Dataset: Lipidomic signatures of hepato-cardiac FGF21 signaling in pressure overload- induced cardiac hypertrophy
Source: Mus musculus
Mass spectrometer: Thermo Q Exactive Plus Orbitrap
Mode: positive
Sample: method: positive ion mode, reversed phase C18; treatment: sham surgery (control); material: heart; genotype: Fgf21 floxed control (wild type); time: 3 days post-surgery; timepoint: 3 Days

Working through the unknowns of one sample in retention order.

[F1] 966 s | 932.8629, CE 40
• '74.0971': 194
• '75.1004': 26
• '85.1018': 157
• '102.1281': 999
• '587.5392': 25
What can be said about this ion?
Tentative composition C59H114NO6+. Confidence 0.80.
Peak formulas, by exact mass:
85.1018: C6H13+

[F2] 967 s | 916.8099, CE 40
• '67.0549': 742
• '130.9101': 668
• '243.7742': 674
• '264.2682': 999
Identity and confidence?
Tentative composition C58H108NO6+. What was isolated is the M+2 isotope of that ion. Confidence 0.80. The spectrum may be mixed.

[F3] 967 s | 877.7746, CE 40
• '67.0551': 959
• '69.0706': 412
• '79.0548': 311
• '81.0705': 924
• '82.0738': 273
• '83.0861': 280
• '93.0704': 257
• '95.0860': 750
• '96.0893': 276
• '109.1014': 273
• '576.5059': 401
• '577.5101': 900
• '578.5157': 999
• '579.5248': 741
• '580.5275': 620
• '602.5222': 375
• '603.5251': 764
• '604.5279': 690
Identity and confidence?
By mass alone: 109.1014 C8H13+, 95.0860 C7H11+, 93.0704 C7H9+, 83.0861 C6H11+, 81.0705 C6H9+, 79.0548 C6H7+, 69.0706 C5H9+, 67.0551 C5H7+. No confident formula. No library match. The spectrum may be mixed.

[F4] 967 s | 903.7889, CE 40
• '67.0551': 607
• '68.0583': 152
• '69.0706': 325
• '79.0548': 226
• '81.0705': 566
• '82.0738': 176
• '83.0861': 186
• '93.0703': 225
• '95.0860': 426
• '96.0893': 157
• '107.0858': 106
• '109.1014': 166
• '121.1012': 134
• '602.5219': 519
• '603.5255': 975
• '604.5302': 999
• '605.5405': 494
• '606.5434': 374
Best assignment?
By mass alone: 121.1012 C9H13+, 109.1014 C8H13+, 107.0858 C8H11+, 95.0860 C7H11+, 93.0703 C7H9+, 83.0861 C6H11+, 81.0705 C6H9+, 79.0548 C6H7+, 69.0706 C5H9+, 67.0551 C5H7+. No confident formula. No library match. The spectrum may be mixed.

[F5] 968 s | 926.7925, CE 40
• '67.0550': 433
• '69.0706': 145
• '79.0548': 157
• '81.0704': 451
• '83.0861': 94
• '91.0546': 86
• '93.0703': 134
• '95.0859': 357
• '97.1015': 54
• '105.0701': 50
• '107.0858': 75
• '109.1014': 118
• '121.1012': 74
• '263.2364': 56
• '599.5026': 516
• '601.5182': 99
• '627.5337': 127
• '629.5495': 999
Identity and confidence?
By mass alone: 121.1012 C9H13+, 109.1014 C8H13+, 107.0858 C8H11+, 105.0701 C8H9+, 97.1015 C7H13+, 95.0859 C7H11+, 93.0703 C7H9+, 91.0546 C7H7+, 83.0861 C6H11+, 81.0704 C6H9+, 79.0548 C6H7+, 69.0706 C5H9+, 67.0550 C5H7+. No confident formula. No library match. The spectrum may be mixed.

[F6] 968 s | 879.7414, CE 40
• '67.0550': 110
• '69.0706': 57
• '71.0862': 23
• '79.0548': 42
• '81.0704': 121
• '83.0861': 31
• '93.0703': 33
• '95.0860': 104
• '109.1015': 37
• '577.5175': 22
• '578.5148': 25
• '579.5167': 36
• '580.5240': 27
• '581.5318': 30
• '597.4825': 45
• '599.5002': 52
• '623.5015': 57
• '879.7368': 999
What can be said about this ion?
By mass alone: 109.1015 C8H13+, 95.0860 C7H11+, 93.0703 C7H9+, 83.0861 C6H11+, 81.0704 C6H9+, 79.0548 C6H7+, 71.0862 C5H11+, 69.0706 C5H9+, 67.0550 C5H7+. No confident formula. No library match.

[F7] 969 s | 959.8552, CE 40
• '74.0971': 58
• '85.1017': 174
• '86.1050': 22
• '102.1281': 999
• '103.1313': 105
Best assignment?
By mass alone: 102.1281 C6H16N+, 85.1017 C6H13+, 74.0971 C4H12N+. No confident formula. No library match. The spectrum may be mixed.

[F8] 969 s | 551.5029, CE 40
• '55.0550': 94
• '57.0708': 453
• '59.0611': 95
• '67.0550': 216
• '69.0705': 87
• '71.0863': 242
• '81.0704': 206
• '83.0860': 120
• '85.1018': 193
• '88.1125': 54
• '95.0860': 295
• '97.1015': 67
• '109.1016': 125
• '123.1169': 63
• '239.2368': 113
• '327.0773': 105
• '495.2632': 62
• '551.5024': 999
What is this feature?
Tentative composition C35H67O4+.
Peak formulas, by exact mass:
55.0550: C4H7+
57.0708: C4H9+
67.0550: C5H7+
69.0705: C5H9+
71.0863: C5H11+
81.0704: C6H9+
83.0860: C6H11+
85.1018: C6H13+
95.0860: C7H11+
97.1015: C7H13+
109.1016: C8H13+
123.1169: C9H15+
239.2368: C16H31O+
551.5024: C35H67O4+ precursor

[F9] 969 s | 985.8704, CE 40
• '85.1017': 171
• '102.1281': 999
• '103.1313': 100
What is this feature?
By mass alone: 102.1281 C6H16N+, 85.1017 C6H13+. No confident formula. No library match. The spectrum may be mixed.

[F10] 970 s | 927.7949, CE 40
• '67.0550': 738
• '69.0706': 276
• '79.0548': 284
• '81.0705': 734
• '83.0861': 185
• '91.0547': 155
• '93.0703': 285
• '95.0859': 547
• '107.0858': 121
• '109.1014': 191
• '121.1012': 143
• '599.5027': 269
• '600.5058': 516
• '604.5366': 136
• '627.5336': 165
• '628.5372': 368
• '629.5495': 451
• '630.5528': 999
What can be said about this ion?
By mass alone: 121.1012 C9H13+, 109.1014 C8H13+, 107.0858 C8H11+, 95.0859 C7H11+, 93.0703 C7H9+, 91.0547 C7H7+, 83.0861 C6H11+, 81.0705 C6H9+, 79.0548 C6H7+, 69.0706 C5H9+, 67.0550 C5H7+. No confident formula. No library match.

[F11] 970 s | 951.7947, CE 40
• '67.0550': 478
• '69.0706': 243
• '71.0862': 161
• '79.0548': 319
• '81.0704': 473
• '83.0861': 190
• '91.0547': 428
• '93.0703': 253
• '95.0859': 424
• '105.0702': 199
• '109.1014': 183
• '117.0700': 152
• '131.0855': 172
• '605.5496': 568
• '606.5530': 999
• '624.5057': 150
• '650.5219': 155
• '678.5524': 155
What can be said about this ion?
By mass alone: 131.0855 C10H11+, 117.0700 C9H9+, 109.1014 C8H13+, 105.0702 C8H9+, 95.0859 C7H11+, 93.0703 C7H9+, 91.0547 C7H7+, 83.0861 C6H11+, 81.0704 C6H9+, 79.0548 C6H7+, 71.0862 C5H11+, 69.0706 C5H9+, 67.0550 C5H7+. No confident formula. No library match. The spectrum may be mixed.

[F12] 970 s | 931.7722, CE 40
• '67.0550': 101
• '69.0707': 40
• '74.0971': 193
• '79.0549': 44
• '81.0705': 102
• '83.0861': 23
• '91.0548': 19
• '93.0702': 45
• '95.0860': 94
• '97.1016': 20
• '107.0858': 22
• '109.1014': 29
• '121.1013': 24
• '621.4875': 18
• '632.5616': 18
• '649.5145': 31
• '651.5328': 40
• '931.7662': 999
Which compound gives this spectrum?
By mass alone: 121.1013 C9H13+, 109.1014 C8H13+, 107.0858 C8H11+, 97.1016 C7H13+, 95.0860 C7H11+, 93.0702 C7H9+, 91.0548 C7H7+, 83.0861 C6H11+, 81.0705 C6H9+, 79.0549 C6H7+, 74.0971 C4H12N+, 69.0707 C5H9+, 67.0550 C5H7+. No confident formula. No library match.

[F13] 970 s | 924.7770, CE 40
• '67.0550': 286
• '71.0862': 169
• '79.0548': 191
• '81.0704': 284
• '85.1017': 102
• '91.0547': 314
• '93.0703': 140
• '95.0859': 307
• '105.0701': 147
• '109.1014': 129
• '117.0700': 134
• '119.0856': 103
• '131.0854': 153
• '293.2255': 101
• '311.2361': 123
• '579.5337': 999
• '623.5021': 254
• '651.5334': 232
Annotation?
By mass alone: 131.0854 C10H11+, 119.0856 C9H11+, 117.0700 C9H9+, 109.1014 C8H13+, 105.0701 C8H9+, 95.0859 C7H11+, 93.0703 C7H9+, 91.0547 C7H7+, 85.1017 C6H13+, 81.0704 C6H9+, 79.0548 C6H7+, 71.0862 C5H11+, 67.0550 C5H7+. No confident formula. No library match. The spectrum may be mixed.

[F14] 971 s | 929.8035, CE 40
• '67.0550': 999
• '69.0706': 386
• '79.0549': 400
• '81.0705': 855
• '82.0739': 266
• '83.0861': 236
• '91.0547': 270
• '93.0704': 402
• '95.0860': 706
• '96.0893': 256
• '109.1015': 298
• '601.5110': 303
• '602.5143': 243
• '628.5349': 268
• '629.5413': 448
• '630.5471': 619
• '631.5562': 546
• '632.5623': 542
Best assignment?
By mass alone: 109.1015 C8H13+, 95.0860 C7H11+, 93.0704 C7H9+, 91.0547 C7H7+, 83.0861 C6H11+, 81.0705 C6H9+, 79.0549 C6H7+, 69.0706 C5H9+, 67.0550 C5H7+. No confident formula. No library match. The spectrum may be mixed.

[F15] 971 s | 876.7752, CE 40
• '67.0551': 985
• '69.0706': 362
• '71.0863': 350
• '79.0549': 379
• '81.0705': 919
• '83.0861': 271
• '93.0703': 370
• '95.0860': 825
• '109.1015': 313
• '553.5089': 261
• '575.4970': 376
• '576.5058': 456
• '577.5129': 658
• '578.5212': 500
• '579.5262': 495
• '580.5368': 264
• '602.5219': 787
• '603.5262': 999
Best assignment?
By mass alone: 109.1015 C8H13+, 95.0860 C7H11+, 93.0703 C7H9+, 83.0861 C6H11+, 81.0705 C6H9+, 79.0549 C6H7+, 71.0863 C5H11+, 69.0706 C5H9+, 67.0551 C5H7+. No confident formula. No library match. The spectrum may be mixed.

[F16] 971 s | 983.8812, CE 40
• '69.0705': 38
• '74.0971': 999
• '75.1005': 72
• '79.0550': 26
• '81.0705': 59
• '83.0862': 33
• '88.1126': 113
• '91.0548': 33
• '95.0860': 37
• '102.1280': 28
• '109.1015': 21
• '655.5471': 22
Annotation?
By mass alone: 88.1126 C5H14N+, 81.0705 C6H9+, 74.0971 C4H12N+. No confident formula. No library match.

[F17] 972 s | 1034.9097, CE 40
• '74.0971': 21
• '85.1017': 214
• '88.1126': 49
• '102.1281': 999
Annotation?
Tentative composition C67H120NO6+. Confidence 0.80.
Peak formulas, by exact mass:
85.1017: C6H13+

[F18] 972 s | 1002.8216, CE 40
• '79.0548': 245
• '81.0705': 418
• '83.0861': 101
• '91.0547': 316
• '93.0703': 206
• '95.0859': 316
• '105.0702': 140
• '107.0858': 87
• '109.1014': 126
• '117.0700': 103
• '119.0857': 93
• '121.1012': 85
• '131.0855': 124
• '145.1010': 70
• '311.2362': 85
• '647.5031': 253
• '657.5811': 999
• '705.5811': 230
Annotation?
By mass alone: 145.1010 C11H13+, 131.0855 C10H11+, 121.1012 C9H13+, 119.0857 C9H11+, 117.0700 C9H9+, 109.1014 C8H13+, 107.0858 C8H11+, 105.0702 C8H9+, 95.0859 C7H11+, 93.0703 C7H9+, 91.0547 C7H7+, 83.0861 C6H11+, 81.0705 C6H9+, 79.0548 C6H7+. No confident formula. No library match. The spectrum may be mixed.

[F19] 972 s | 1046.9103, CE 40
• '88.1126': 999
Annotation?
Tentative composition C68H120NO6+. This scan alone may not settle the call. Confidence 0.78.

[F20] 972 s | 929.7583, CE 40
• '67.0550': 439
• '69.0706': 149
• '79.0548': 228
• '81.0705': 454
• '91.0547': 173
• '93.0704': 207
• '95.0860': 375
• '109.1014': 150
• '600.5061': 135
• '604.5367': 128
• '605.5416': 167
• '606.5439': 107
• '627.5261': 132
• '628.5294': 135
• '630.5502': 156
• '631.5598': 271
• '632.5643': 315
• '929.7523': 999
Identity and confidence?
By mass alone: 109.1014 C8H13+, 95.0860 C7H11+, 93.0704 C7H9+, 91.0547 C7H7+, 81.0705 C6H9+, 79.0548 C6H7+, 69.0706 C5H9+, 67.0550 C5H7+. No confident formula. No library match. The spectrum may be mixed.

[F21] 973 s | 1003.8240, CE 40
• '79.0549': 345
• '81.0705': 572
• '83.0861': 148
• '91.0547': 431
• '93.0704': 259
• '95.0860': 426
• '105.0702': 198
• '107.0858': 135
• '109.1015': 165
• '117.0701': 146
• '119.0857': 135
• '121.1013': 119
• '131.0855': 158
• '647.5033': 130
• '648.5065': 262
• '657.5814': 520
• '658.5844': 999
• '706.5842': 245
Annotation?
By mass alone: 131.0855 C10H11+, 121.1013 C9H13+, 119.0857 C9H11+, 117.0701 C9H9+, 109.1015 C8H13+, 107.0858 C8H11+, 105.0702 C8H9+, 95.0860 C7H11+, 93.0704 C7H9+, 91.0547 C7H7+, 83.0861 C6H11+, 81.0705 C6H9+, 79.0549 C6H7+. No confident formula. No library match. The spectrum may be mixed.

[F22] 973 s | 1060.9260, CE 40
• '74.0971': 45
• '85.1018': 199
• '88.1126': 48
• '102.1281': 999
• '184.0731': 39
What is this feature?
Tentative composition C69H122NO6+. The call may need more than this one scan. Confidence 0.81.
Peak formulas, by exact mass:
85.1018: C6H13+

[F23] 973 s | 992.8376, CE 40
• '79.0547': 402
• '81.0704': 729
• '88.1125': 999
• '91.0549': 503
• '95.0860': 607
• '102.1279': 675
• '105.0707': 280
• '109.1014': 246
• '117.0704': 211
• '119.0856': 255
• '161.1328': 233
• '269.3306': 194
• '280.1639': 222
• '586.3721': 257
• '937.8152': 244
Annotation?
By mass alone: 161.1328 C12H17+, 119.0856 C9H11+, 117.0704 C9H9+, 109.1014 C8H13+, 105.0707 C8H9+, 102.1279 C6H16N+, 95.0860 C7H11+, 91.0549 C7H7+, 88.1125 C5H14N+, 81.0704 C6H9+, 79.0547 C6H7+. No confident formula. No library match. The spectrum may be mixed.

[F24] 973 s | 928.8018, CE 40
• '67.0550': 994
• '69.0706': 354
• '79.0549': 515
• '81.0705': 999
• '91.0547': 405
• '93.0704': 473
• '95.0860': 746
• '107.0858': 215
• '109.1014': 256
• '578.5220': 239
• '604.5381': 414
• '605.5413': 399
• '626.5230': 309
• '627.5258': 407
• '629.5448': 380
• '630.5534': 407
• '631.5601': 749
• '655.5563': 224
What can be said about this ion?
By mass alone: 109.1014 C8H13+, 107.0858 C8H11+, 95.0860 C7H11+, 93.0704 C7H9+, 91.0547 C7H7+, 81.0705 C6H9+, 79.0549 C6H7+, 69.0706 C5H9+, 67.0550 C5H7+. No confident formula. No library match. The spectrum may be mixed.

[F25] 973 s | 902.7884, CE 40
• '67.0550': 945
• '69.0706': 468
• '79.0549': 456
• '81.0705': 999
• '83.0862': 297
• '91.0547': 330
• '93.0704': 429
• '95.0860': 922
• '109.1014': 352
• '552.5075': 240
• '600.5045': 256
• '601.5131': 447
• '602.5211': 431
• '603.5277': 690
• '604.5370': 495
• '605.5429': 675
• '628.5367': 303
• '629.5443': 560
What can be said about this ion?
By mass alone: 109.1014 C8H13+, 95.0860 C7H11+, 93.0704 C7H9+, 91.0547 C7H7+, 83.0862 C6H11+, 81.0705 C6H9+, 79.0549 C6H7+, 69.0706 C5H9+, 67.0550 C5H7+. No confident formula. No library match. The spectrum may be mixed.
